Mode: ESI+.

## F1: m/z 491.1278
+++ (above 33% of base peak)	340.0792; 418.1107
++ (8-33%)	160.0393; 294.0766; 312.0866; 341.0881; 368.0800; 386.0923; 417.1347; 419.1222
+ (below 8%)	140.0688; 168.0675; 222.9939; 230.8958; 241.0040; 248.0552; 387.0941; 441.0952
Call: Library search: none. Formula candidates: C26H23N2O6S+ 0.08. It comes off at 69 s.

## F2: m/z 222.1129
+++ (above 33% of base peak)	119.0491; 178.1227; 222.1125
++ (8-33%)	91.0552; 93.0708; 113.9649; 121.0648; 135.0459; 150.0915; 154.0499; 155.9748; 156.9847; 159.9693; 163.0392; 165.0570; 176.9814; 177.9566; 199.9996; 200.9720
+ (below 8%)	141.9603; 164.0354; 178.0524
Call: Composition C12H16NO3+; not identified further. It comes off at 69 s.

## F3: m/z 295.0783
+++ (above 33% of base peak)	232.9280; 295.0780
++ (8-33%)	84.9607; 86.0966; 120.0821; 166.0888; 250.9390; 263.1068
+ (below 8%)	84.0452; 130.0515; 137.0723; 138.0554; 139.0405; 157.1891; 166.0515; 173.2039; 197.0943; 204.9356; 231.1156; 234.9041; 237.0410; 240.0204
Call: Reads as inorganic or metal-containing ion. A better scan would help confirm this. Confidence 0.78. It comes off at 70 s.

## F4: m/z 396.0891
+++ (above 33% of base peak)	128.1070 [C7H14NO+]; 396.0895 [C15H19NNaO10+ precursor]
++ (8-33%)	86.0972 [C5H12N+]; 138.0567; 147.0069; 185.0448 [C8H9O5+]; 203.0703 [C12H11O3+]; 234.0399 [C11H8NO5+]; 275.1635
+ (below 8%)	84.9603; 85.0292 [C4H5O2+]; 95.0864 [C7H11+]; 129.1116; 141.0562; 145.9640; 147.1184; 194.0480; 222.2317; 258.0793; 276.1651; 303.1027
Call: Likely formula C15H19NO10 ([M+Na]+, ion C15H19NNaO10+). A better scan would help confirm this. Confidence 0.78. It comes off at 71 s.
Chance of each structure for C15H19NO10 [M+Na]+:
DIMBOA + O-Hex, COc1ccc2c(c1)OC(OC1OC(CO)C(O)C(O)C1O)C(=O)N2O: 0.35
COC(=O)CC(C=CC(=O)O)=C(C#N)OC1OC(CO)C(O)C(O)C1O: 0.05
something else: 0.60

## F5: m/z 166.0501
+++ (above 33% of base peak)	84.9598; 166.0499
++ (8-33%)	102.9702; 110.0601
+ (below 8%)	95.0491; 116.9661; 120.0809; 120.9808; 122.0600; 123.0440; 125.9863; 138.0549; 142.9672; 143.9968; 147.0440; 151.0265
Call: Reads as calcium adduct ion (CaC2H12N3O3+). Confidence 0.59. It comes off at 71 s.

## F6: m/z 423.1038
+++ (above 33% of base peak)	139.0389 [C7H7O3+]; 166.0499 [C8H8NO3+]
++ (8-33%)	110.0613; 138.0549 [C7H8NO2+]; 167.0534
+ (below 8%)	95.0501; 111.0452; 122.0613; 123.0441 [C7H7O2+]; 140.0439; 140.0722; 151.0281; 175.0783; 194.0471; 196.0623; 203.0703 [C12H11O3+]; 216.0681; 220.1005; 230.0841; 244.0642; 258.0793; 276.0913
Call: [2M+H]+ of C9H9NO5, probably DIMBOA, COc1ccc2c(c1)OC(O)C(=O)N2O. Another ion of the same compound would help confirm this. Confidence 0.71. It comes off at 72 s.

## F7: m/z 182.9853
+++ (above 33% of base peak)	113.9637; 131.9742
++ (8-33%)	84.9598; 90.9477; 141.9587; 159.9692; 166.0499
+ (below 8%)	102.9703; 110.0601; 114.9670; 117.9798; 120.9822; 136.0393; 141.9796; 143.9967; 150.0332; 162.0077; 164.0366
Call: Reads as inorganic or metal-containing ion. Confidence 0.80. It comes off at 72 s.

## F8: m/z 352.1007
+++ (above 33% of base peak)	352.1003 [C14H19NNaO8+ precursor]
++ (8-33%)	190.0474 [C8H9NNaO3+]
+ (below 8%)	185.0418 [C6H10NaO5+]; 191.0533
Call: Likely formula C14H19NO8 ([M+Na]+, ion C14H19NNaO8+). Confidence 0.71. It comes off at 73 s.
Chance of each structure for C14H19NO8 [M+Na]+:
Lithospermoside, N#CC=C1C=CC(O)C(O)C1OC1OC(CO)C(O)C(O)C1O: 0.10
something else: 0.90

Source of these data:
Species: Zea mays with Bacillus subtilis
Instrument: Q-Exactive
Preparation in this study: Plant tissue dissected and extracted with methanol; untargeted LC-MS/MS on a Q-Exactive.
Extract: methanol
Material: corn plant tissue
Treatment: Bacillus subtilis inoculation
Study: Corn-Bacillus Interaction V
Accession: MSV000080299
